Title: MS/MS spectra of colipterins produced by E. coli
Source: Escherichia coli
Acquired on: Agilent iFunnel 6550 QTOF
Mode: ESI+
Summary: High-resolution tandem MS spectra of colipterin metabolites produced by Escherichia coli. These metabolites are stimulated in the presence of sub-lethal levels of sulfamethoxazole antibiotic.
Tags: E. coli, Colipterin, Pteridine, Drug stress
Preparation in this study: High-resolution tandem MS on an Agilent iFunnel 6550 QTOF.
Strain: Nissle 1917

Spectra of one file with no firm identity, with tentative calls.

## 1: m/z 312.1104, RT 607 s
> 15 %:
294.0995 [C15H12N5O2+], 312.1093 [C15H14N5O3+ precursor]
≤ 15 %:
103.0538, 131.0493, 199.0866, 251.0941, 266.1037 [C14H12N5O+], 277.0718, 284.1143, 295.1018
Assignment: Ion formula probably C15H14N5O3+.
Ranked candidates for C15H13N5O3 [M+H]+: Nc1nc2c(c(=O)[nH]1)N=C(C=Cc1ccc(C(=O)O)cc1)CN2 (in silico) (0.13); none of these (0.87)

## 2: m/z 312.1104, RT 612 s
> 15 %:
294.0978 [C15H12N5O2+], 312.1078 [C15H14N5O3+ precursor]
≤ 15 %:
131.0488, 199.0863, 250.1077, 251.0927, 266.1027 [C14H12N5O+], 277.0709, 284.1129, 295.1009
Assignment: Ion formula probably C15H14N5O3+.
Ranked candidates for C15H13N5O3 [M+H]+: Nc1nc2c(c(=O)[nH]1)N=C(C=Cc1ccc(C(=O)O)cc1)CN2 (in silico) (0.13); none of these (0.87)

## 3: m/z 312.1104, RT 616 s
> 15 %:
294.0987 [C15H12N5O2+], 312.1095 [C15H14N5O3+ precursor]
≤ 15 %:
103.0537, 131.0489, 199.0875, 250.1092, 251.0930, 266.1026 [C14H12N5O+], 277.0711, 284.1143, 295.1011
Assignment: Ion formula probably C15H14N5O3+.
Ranked candidates for C15H13N5O3 [M+H]+: Nc1nc2c(c(=O)[nH]1)N=C(C=Cc1ccc(C(=O)O)cc1)CN2 (in silico) (0.13); none of these (0.87)
